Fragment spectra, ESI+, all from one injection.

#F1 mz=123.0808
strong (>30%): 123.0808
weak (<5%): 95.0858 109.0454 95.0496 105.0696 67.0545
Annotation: C8H11O+; most likely C8H10O as [M+H]+. No structure assigned. (p = 0.78). tR 1.5 min.
Structure candidates for C8H10O [M+H]+, most likely first: 2-Phenylethanol, OCCc1ccccc1 (0.13); not listed (0.87)
Peaks: 67.0545 C5H7+ (loss of C3H4O); 95.0496 C6H7O+ (loss of C2H4); 95.0858 C7H11+ (loss of CO); 105.0696 C8H9+ (loss of H2O)

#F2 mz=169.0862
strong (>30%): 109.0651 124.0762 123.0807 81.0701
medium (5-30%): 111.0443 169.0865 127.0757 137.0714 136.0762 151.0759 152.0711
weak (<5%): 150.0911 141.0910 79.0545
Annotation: C9H13O3+; most likely C9H12O3 as [M+H]+. No structure assigned. (p = 0.78). tR 1.4 min.
Peaks: 79.0545 C6H7+ (loss of C3H6O3); 81.0701 C6H9+ (loss of C3H4O3); 109.0651 C7H9O+ (loss of C2H4O2); 111.0443 C6H7O2+ (loss of C3H6O); 127.0757 C7H11O2+ (loss of C2H2O); 141.0910 C8H13O2+ (loss of CO); 151.0759 C9H11O2+ (loss of H2O); 169.0865 precursor

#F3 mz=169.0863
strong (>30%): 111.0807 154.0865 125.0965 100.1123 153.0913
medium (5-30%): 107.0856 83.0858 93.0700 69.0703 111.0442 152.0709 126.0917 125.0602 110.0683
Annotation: Losses from the precursor: CO2 to 125.0965, C3H2O3 to 83.0858. Fragments with one fitting formula: 125.0965 C8H13O+, 125.0602 C7H9O2+, 111.0807 C7H11O+, 111.0442 C6H7O2+, 107.0856 C8H11+, 93.0700 C7H9+, 83.0858 C6H11+, 69.0703 C5H9+. tR 1.3 min.

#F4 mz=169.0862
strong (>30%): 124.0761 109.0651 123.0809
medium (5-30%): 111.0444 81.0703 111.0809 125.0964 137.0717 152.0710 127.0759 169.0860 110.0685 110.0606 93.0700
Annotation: C9H13O3+; most likely C9H12O3 as [M+H]+. No structure assigned. (p = 0.75). tR 1.4 min.
Peaks: 81.0703 C6H9+ (loss of C3H4O3); 93.0700 C7H9+ (loss of C2H4O3); 109.0651 C7H9O+ (loss of C2H4O2); 111.0444 C6H7O2+ (loss of C3H6O); 111.0809 C7H11O+ (loss of C2H2O2); 125.0964 C8H13O+ (loss of CO2); 127.0759 C7H11O2+ (loss of C2H2O); 169.0860 precursor

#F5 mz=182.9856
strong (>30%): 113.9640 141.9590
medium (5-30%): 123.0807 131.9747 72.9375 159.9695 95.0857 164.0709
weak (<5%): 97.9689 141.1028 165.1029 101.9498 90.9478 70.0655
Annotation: Probably not a sample metabolite as such: iron adduct ion, FeC5H7N2O2+. (p = 0.70). tR 1.4 min.

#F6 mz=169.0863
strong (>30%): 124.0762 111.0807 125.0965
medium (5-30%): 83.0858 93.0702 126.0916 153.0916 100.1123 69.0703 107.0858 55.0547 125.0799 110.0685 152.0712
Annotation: Composition C9H13O3+; not identified further. May be an in-source fragment. (p = 0.99). tR 1.4 min.
Peaks: 55.0547 C4H7+; 69.0703 C5H9+; 83.0858 C6H11+ (loss of C3H2O3); 93.0702 C7H9+ (loss of C2H4O3); 107.0858 C8H11+ (loss of CH2O3); 111.0807 C7H11O+ (loss of C2H2O2); 125.0965 C8H13O+ (loss of CO2)

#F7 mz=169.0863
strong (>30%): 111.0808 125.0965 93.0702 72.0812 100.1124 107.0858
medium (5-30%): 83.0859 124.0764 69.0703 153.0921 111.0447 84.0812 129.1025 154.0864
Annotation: Losses from the precursor: CO2 to 125.0965, C3H2O3 to 83.0859. Fragments with one fitting formula: 153.0921 C9H13O2+, 125.0965 C8H13O+, 124.0764 C7H10NO+, 111.0808 C7H11O+, 111.0447 C6H7O2+, 107.0858 C8H11+, 93.0702 C7H9+, 83.0859 C6H11+, 69.0703 C5H9+. tR 1.5 min.

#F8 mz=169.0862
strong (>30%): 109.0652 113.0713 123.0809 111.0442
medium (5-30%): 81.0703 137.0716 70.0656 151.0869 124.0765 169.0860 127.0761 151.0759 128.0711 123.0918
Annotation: Losses from the precursor: C2H2O to 127.0761, C2H4O2 to 109.0652. Fragments with one fitting formula: 137.0716 C7H9N2O+, 128.0711 C6H10NO2+, 127.0761 C7H11O2+, 124.0765 C7H10NO+, 113.0713 C5H9N2O+, 111.0442 C6H7O2+, 109.0652 C7H9O+, 81.0703 C6H9+. tR 1.2 min.

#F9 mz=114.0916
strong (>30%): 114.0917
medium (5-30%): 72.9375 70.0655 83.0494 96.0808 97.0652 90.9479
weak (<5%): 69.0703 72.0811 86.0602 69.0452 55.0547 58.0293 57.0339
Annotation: Composition C6H12NO+; not identified further. (p = 1.00). tR 1.3 min.
Peaks: 55.0547 C4H7+ (loss of C2H5NO); 57.0339 C3H5O+ (loss of C3H7N); 58.0293 C2H4NO+ (loss of C4H8); 69.0703 C5H9+ (loss of CH3NO); 70.0655 C4H8N+ (loss of C2H4O); 72.0811 C4H10N+ (loss of C2H2O); 83.0494 C5H7O+ (loss of CH5N); 86.0602 C4H8NO+ (loss of C2H4); 96.0808 C6H10N+ (loss of H2O); 97.0652 C6H9O+ (loss of NH3); 114.0917 precursor

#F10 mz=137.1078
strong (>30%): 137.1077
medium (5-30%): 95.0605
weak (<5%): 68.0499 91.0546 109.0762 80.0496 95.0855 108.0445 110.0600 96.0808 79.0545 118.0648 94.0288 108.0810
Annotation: C8H13N2+; most likely C8H12N2 as [M+H]+. No structure assigned. (p = 0.74). tR 1.2 min.
Structure candidates for C8H12N2 [M+H]+, most likely first: 2,3,5,6-Tetramethylpyrazine, Cc1nc(C)c(C)nc1C (0.23); not listed (0.77)
Peaks: 68.0499 C4H6N+ (loss of C4H7N); 79.0545 C6H7+ (loss of C2H6N2); 80.0496 C5H6N+ (loss of C3H7N); 91.0546 C7H7+ (loss of CH6N2); 95.0605 C5H7N2+ (loss of C3H6); 95.0855 C7H11+ (loss of CH2N2); 96.0808 C6H10N+ (loss of C2H3N); 108.0810 C7H10N+ (loss of CH3N); 109.0762 C6H9N2+ (loss of C2H4); 137.1077 precursor

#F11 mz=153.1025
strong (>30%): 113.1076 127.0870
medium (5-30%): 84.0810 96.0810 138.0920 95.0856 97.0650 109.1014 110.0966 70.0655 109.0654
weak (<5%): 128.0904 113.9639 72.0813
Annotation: Tentative composition C8H13N2O+. (p = 0.71). tR 1.2 min.
Peaks: 70.0655 C4H8N+ (loss of C4H5NO); 72.0813 C4H10N+ (loss of C4H3NO); 84.0810 C5H10N+ (loss of C3H3NO); 95.0856 C7H11+ (loss of CH2N2O); 96.0810 C6H10N+ (loss of C2H3NO); 97.0650 C6H9O+ (loss of C2H4N2); 109.0654 C7H9O+ (loss of CH4N2); 110.0966 C7H12N+ (loss of HNCO); 127.0870 C6H11N2O+ (loss of C2H2)

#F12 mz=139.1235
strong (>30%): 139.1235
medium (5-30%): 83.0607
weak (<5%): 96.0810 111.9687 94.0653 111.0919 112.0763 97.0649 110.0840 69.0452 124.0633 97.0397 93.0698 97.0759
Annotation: C8H15N2+; most likely C8H14N2 as [M+H]+. No structure assigned. (p = 0.76). tR 1.2 min.
Structure candidates, most likely first: C4mim, CCCCn1cc[n+](C)c1 as [M]+ (0.15); 5-(2-methylbutyl)-1H-imidazole, CCC(C)Cc1cnc[nH]1 as [M+H]+ (0.04); not listed (0.81)
Peaks: 69.0452 C3H5N2+ (loss of C5H10); 83.0607 C4H7N2+ (loss of C4H8); 93.0698 C7H9+ (loss of CH6N2); 94.0653 C6H8N+ (loss of C2H7N); 96.0810 C6H10N+ (loss of C2H5N); 97.0759 C5H9N2+ (loss of C3H6); 111.0919 C6H11N2+ (loss of C2H4); 139.1235 precursor

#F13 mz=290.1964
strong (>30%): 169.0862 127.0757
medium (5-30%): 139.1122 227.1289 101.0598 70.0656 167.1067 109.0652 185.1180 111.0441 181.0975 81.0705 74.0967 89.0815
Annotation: Tentative composition C14H28NO5+. (p = 0.55). tR 1.3 min.
Peaks: 81.0705 C6H9+; 101.0598 C5H9O2+; 109.0652 C7H9O+; 111.0441 C6H7O2+; 127.0757 C7H11O2+; 139.1122 C9H15O+; 185.1180 C10H17O3+; 227.1289 C12H19O4+ (loss of C2H9NO)

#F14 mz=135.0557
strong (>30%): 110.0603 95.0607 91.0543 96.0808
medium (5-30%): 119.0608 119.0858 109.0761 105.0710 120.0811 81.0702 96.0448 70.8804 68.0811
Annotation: Composition C7H7N2O+; not identified further. This scan alone may not settle the call. Much of the strong signal is not assigned to this ion. tR 1.2 min.

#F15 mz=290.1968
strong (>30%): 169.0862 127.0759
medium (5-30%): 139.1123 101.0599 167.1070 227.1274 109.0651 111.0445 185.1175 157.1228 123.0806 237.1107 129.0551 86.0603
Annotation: Tentative composition C14H28NO5+. tR 1.2 min.

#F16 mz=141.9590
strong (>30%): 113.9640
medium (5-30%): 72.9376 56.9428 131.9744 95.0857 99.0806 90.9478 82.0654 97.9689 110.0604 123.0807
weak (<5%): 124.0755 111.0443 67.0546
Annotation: Probably not a sample metabolite as such: iron adduct ion, FeC3H4NO2+. (p = 0.97). tR 1.5 min.

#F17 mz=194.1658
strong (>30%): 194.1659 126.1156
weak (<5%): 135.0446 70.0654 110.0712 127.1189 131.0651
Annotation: Candidate ion formulas, none certain: C11H20N3+, score 0.57. If right, neutral C11H19N3, [M+H]+. Under C11H20N3+: fragments: 110.0712 C5H8N3+, 70.0654 C4H8N+. tR 1.4 min.

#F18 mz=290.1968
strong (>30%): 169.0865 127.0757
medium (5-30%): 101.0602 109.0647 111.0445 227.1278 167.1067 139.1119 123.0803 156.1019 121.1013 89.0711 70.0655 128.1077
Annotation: Tentative composition C14H28NO5+. (p = 0.55). tR 1.5 min.
Peaks: 101.0602 C5H9O2+; 109.0647 C7H9O+; 111.0445 C6H7O2+; 121.1013 C9H13+; 127.0757 C7H11O2+; 139.1119 C9H15O+; 156.1019 C8H14NO2+; 227.1278 C12H19O4+ (loss of C2H9NO)

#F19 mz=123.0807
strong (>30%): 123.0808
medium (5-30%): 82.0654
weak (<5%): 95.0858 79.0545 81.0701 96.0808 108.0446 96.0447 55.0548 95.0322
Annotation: C8H11O+; most likely C8H10O as [M+H]+. No structure assigned. tR 1.3 min.

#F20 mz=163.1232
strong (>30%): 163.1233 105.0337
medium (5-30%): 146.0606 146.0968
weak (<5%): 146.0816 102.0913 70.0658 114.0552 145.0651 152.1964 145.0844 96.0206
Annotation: Tentative composition C10H15N2+. This scan alone may not settle the call. tR 1.3 min.

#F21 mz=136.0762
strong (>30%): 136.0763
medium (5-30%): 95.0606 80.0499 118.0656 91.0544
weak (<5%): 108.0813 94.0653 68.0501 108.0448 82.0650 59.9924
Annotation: Composition C8H10NO+; not identified further. (p = 1.00). tR 1.2 min.
Peaks: 68.0501 C4H6N+ (loss of C4H4O); 80.0499 C5H6N+ (loss of C3H4O); 82.0650 C5H8N+ (loss of C3H2O); 91.0544 C7H7+ (loss of CH3NO); 94.0653 C6H8N+ (loss of C2H2O); 108.0448 C6H6NO+ (loss of C2H4); 108.0813 C7H10N+ (loss of CO); 118.0656 C8H8N+ (loss of H2O); 136.0763 precursor

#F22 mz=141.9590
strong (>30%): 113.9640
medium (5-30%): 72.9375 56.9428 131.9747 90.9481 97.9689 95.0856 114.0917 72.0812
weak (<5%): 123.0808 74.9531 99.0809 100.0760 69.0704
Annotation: Probably not a sample metabolite as such: iron adduct ion, FeC3H4NO2+. (p = 0.97). tR 1.2 min.

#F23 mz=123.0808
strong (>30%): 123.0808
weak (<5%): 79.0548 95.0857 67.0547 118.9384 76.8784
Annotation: C8H11O+; most likely C8H10O as [M+H]+. No structure assigned. (p = 0.79). tR 1.4 min.
Structure candidates for C8H10O [M+H]+, most likely first: 4-ethynylhexa-1,5-dien-3-ol, C#CC(C=C)C(O)C=C (0.04); 2,3-dimethylhex-2-en-4-ynal, CC#CC(C)=C(C)C=O (0.04); 4-ethenylhexa-1,4-dien-3-one, C=CC(=O)C(C=C)=CC (0.03); not listed (0.89)
Peaks: 67.0547 C5H7+ (loss of C3H4O); 79.0548 C6H7+ (loss of C2H4O); 95.0857 C7H11+ (loss of CO)

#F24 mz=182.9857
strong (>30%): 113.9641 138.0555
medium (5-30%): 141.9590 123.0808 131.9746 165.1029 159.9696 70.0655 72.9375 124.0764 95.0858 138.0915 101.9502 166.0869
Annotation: Probably not a sample metabolite as such: iron adduct ion, FeC5H7N2O2+. (p = 0.70). tR 1.3 min.

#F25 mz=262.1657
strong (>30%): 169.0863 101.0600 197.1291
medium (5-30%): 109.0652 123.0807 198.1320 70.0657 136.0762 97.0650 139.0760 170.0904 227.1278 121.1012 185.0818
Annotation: Tentative composition C12H24NO5+. (p = 0.62). tR 1.4 min.
Peaks: 97.0650 C6H9O+; 101.0600 C5H9O2+; 109.0652 C7H9O+; 121.1012 C9H13+; 139.0760 C8H11O2+; 169.0863 C9H13O3+ (loss of C3H11NO2); 185.0818 C9H13O4+ (loss of C3H11NO); 227.1278 C12H19O4+ (loss of H2O + NH3)

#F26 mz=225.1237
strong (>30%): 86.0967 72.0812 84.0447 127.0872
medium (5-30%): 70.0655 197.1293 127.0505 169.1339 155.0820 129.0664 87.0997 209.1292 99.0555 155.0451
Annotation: C11H17N2O3+; most likely C11H16N2O3 as [M+H]+. No structure assigned. (p = 0.76). tR 1.5 min.
Peaks: 70.0655 C4H8N+; 72.0812 C4H10N+; 84.0447 C4H6NO+; 86.0967 C5H12N+; 99.0555 C4H7N2O+; 127.0505 C5H7N2O2+ (loss of C6H10O); 127.0872 C6H11N2O+ (loss of C5H6O2); 129.0664 C5H9N2O2+ (loss of C6H8O); 155.0451 C6H7N2O3+ (loss of C5H10); 155.0820 C7H11N2O2+ (loss of C4H6O); 169.1339 C9H17N2O+ (loss of C2O2); 197.1293 C10H17N2O2+ (loss of CO)

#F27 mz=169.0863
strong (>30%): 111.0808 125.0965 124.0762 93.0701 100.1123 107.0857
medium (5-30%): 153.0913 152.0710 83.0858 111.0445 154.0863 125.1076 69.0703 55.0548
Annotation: Losses from the precursor: CO2 to 125.0965, C3H2O3 to 83.0858. Fragments with one fitting formula: 125.0965 C8H13O+, 124.0762 C7H10NO+, 111.0808 C7H11O+, 111.0445 C6H7O2+, 107.0857 C8H11+, 93.0701 C7H9+, 83.0858 C6H11+, 69.0703 C5H9+, 55.0548 C4H7+. tR 1.2 min.

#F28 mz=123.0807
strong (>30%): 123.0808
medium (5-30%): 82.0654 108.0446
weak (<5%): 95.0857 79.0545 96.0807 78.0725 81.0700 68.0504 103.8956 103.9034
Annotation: C8H11O+; most likely C8H10O as [M+H]+. No structure assigned. tR 1.2 min.

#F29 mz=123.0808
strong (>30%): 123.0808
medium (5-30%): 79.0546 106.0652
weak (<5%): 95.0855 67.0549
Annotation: C8H11O+; most likely C8H10O as [M+H]+. No structure assigned. (p = 0.76). tR 1.5 min.
Peaks: 67.0549 C5H7+ (loss of C3H4O); 79.0546 C6H7+ (loss of C2H4O); 95.0855 C7H11+ (loss of CO)

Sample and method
Organism: Homo sapiens
MS platform: Q Exactive
Method: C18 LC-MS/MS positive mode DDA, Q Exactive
Material: tooth crown (enamel and dentin)
Treatment: peroxymonosulfate bleaching
Study: phase 3 300 human teeth samples
Keywords: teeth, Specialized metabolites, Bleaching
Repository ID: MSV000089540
